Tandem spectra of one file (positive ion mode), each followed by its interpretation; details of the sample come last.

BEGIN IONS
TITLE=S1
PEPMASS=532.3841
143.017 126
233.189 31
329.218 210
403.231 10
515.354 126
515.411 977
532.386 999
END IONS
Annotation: Ion formula probably C28H54NO8+. RT = 817 s

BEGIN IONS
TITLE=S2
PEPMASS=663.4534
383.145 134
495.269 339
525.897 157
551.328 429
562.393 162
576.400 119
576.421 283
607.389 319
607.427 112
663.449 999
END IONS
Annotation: No confident formula. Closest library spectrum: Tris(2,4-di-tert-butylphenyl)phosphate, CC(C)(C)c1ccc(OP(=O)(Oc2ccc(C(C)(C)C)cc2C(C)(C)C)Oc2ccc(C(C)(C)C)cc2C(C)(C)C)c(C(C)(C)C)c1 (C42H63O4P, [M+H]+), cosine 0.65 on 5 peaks; too weak to name it. RT = 708 s

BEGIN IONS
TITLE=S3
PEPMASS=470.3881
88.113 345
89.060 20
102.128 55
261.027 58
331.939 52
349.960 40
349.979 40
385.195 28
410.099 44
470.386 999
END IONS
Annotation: Small ions: 102.128 C6H16N+, 89.060 C4H9O2+, 88.113 C5H14N+. No confident formula. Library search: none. RT = 886 s

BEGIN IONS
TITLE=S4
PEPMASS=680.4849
327.071 23
383.128 37
439.202 107 C26H32O4P+
495.270 204 C30H40O4P+
551.330 247 C34H48O4P+
600.471 20
607.391 370 C38H56O4P+ (loss of C4H11N)
620.238 26
663.457 999 C42H64O4P+ (loss of NH3)
663.505 19
END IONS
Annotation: [M+NH4]+ of C42H63O4P, probably Tris(2,4-di-tert-butylphenyl)phosphate, CC(C)(C)c1ccc(OP(=O)(Oc2ccc(C(C)(C)C)cc2C(C)(C)C)Oc2ccc(C(C)(C)C)cc2C(C)(C)C)c(C(C)(C)C)c1. Class: Organic phosphoric acids and derivatives. (p = 0.73). RT = 871 s.
Ranked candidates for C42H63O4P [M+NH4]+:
Tris(2,4-di-tert-butylphenyl)phosphate, CC(C)(C)c1ccc(OP(=O)(Oc2ccc(C(C)(C)C)cc2C(C)(C)C)Oc2ccc(C(C)(C)C)cc2C(C)(C)C)c(C(C)(C)C)c1: 0.73
tris(3,5-ditert-butylphenyl) phosphate, CC(C)(C)c1cc(OP(=O)(Oc2cc(C(C)(C)C)cc(C(C)(C)C)c2)Oc2cc(C(C)(C)C)cc(C(C)(C)C)c2)cc(C(C)(C)C)c1: 0.04
none of these: 0.23

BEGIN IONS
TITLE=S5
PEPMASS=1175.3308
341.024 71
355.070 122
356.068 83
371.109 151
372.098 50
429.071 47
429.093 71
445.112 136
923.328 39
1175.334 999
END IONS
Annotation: Likely siloxane background ion. A better scan would help confirm this. (p = 0.93). RT = 642 s

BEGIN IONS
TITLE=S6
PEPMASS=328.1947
73.030 150
88.113 184
89.060 165 C4H9O2+
98.985 470
177.112 126 C8H17O4+
252.004 321
268.000 133
283.177 999 C12H27O7+ (loss of CH3NO)
311.171 559 C13H27O8+ (loss of NH3)
328.198 648 precursor
END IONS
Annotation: [M+NH4]+ of C13H26O8; a weak lead is O=COCCOCCOCCOCCOCCOCCO or something close to it. (p = 0.52). RT = 644 s.
Ranked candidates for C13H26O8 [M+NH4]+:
O=COCCOCCOCCOCCOCCOCCO: 0.39
none of these: 0.61

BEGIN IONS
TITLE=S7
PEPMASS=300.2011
88.114 58
89.060 72 C4H9O2+
102.128 31
130.939 135
133.087 118 C6H13O3+
177.113 54
180.976 138
187.004 70
283.175 999 C12H27O7+ (loss of NH3)
300.201 647 precursor
END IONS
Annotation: [M+NH4]+ of C12H26O7; probably Hexaethylene glycol, OCCOCCOCCOCCOCCOCCO or a near isomer. Class: Organooxygen compounds. (p = 0.79). RT = 717 s.
Ranked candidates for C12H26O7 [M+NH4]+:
Hexaethylene glycol, OCCOCCOCCOCCOCCOCCO: 0.46
none of these: 0.54

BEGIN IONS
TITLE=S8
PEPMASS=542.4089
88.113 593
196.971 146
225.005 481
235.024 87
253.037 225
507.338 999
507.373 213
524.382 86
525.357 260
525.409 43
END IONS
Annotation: Losses from the precursor: H2O + NH3 to 507.373. Small ions: 88.113 C5H14N+. No confident formula. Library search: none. RT = 738 s

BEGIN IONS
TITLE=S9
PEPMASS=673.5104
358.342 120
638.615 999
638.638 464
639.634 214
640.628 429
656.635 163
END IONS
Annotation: Likely inorganic or metal-containing ion. (p = 0.80). RT = 556 s

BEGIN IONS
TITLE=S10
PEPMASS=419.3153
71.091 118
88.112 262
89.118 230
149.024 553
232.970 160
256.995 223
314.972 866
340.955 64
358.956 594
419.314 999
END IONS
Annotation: Ion formula probably C26H43O4+. The call may need more than this one scan. RT = 867 s

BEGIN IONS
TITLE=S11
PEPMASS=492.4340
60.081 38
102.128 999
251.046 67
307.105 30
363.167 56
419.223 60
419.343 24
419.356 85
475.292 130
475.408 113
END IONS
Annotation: Losses from the precursor: NH3 to 475.408. Small ions: 102.128 C6H16N+. Candidate ion formulas, none certain: C30H58N3S+ 0.49; C33H54N3+ 0.23. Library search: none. RT = 491 s

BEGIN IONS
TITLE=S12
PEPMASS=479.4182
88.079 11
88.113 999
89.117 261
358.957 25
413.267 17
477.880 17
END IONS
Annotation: Small ions: 88.113 C5H14N+. Candidate ion formulas, none certain: C29H55N2O3+ 0.23. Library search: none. RT = 574 s

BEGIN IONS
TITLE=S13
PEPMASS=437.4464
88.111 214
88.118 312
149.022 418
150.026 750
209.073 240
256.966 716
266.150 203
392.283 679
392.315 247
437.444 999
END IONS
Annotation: Small ions: 88.111 C5H14N+. No confident formula. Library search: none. RT = 466 s

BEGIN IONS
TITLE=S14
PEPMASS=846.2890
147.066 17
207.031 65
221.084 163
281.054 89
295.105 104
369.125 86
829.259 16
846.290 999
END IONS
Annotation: Likely siloxane background ion. (p = 0.95). RT = 565 s

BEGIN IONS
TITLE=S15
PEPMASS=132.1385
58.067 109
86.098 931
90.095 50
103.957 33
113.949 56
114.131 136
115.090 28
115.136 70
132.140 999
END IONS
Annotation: Ion formula probably C7H18NO+. A better scan would help confirm this. RT = 463 s

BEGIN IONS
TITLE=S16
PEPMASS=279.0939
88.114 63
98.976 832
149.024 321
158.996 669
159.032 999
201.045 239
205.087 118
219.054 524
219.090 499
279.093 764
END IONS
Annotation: Likely metal adduct ion. (p = 0.62). RT = 750 s

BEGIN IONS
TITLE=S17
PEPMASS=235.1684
114.952 29
131.963 62
179.107 633 C11H15O2+ (loss of C4H8)
235.168 999 precursor
END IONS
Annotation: Likely formula C15H22O2 ([M+H]+, ion C15H23O2+). (p = 0.87). RT = 474 s

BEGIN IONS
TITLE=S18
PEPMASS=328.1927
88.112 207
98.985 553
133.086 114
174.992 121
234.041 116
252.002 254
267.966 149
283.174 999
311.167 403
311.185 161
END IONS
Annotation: Losses from the precursor: NH3 to 311.167, CH3NO to 283.174. Small ions: 88.112 C5H14N+. No confident formula. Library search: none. RT = 932 s

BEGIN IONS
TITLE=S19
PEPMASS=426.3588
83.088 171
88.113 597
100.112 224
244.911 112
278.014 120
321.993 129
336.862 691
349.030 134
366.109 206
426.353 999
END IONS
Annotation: Small ions: 100.112 C6H14N+, 88.113 C5H14N+. No confident formula. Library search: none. RT = 931 s

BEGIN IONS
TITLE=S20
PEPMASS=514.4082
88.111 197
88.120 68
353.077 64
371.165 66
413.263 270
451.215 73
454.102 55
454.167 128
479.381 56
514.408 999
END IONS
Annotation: Small ions: 88.111 C5H14N+. No confident formula. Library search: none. RT = 933 s

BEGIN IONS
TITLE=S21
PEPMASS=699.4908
120.965 5
447.245 14 C20H41NaO7P+
579.538 229
601.517 295 C37H70NaO4+ (loss of H3PO4)
699.493 999 precursor
END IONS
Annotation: Likely formula C37H73O8P ([M+Na]+, ion C37H73NaO8P+). Class: Glycerophospholipids. A better scan would help confirm this. (p = 0.84). RT = 465 s

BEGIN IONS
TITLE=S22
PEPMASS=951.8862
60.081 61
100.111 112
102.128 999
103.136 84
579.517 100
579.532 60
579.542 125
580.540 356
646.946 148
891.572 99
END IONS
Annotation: Small ions: 102.128 C6H16N+, 100.111 C6H14N+, 60.081 C3H10N+. No confident formula. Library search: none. RT = 655 s

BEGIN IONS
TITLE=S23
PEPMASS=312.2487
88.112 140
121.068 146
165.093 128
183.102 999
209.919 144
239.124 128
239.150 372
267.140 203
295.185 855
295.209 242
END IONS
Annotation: Small ions: 88.112 C5H14N+. No confident formula. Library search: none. RT = 682 s

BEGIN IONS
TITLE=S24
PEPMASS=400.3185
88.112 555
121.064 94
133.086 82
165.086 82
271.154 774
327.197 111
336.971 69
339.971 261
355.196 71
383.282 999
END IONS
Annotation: Small ions: 88.112 C5H14N+. No confident formula. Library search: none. RT = 902 s

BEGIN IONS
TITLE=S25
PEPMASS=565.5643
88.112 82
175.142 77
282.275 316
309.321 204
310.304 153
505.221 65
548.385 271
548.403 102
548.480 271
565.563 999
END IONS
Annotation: The ion is C36H73N2O2+. A better scan would help confirm this. RT = 464 s

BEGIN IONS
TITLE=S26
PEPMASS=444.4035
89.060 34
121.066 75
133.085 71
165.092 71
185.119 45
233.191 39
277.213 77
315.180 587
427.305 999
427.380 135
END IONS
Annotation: Losses from the precursor: NH3 to 427.380. Small ions: 121.066 C8H9O+. No confident formula. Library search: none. RT = 820 s

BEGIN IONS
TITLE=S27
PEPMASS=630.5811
83.087 11 C6H11+
100.113 190 C6H14N+
317.145 6
318.138 8
613.454 6
628.582 14
630.582 999 precursor
END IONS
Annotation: Tentatively the lipid Cer 39:1;O2 (C39H77NO3, [M+Na]+). Another ion of the same compound would help confirm this. (p = 0.69). RT = 490 s

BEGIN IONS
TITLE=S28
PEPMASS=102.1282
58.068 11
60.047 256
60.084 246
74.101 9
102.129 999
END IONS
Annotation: Ion formula probably C6H16N+. RT = 481 s

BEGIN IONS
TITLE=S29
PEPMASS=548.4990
88.113 98
107.048 172 C7H7O+
149.060 330 C9H9O2+
167.069 169
317.102 124
419.353 849 C27H47O3+
475.416 999 C31H55O3+ (loss of C4H11N)
489.250 212
531.484 121
548.507 971 precursor
END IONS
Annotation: [M+NH4]+ of C35H62O3; probably Irganox 1076, CCCCCCCCCCCCCCCCCCOC(=O)CCc1cc(C(C)(C)C)c(O)c(C(C)(C)C)c1 or a near isomer. Class: Fatty Acyls. (p = 0.85). RT = 795 s.
Ranked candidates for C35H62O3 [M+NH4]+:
Irganox 1076, CCCCCCCCCCCCCCCCCCOC(=O)CCc1cc(C(C)(C)C)c(O)c(C(C)(C)C)c1: 0.38
octadecyl 3-(2,3-ditert-butyl-4-hydroxyphenyl)propanoate, CCCCCCCCCCCCCCCCCCOC(=O)CCc1ccc(O)c(C(C)(C)C)c1C(C)(C)C: 0.03
none of these: 0.59

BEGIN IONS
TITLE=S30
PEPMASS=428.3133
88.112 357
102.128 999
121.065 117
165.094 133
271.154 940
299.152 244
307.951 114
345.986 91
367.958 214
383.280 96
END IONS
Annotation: Small ions: 102.128 C6H16N+, 88.112 C5H14N+. No confident formula. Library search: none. RT = 884 s

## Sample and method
Run type: standard
Material: lipid standards
Method: QTOF positive mode
Project: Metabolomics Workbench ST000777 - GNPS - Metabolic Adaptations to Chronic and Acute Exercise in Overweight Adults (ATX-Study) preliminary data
Keywords: Metabolomics Workbench, ST000777, MS analysis
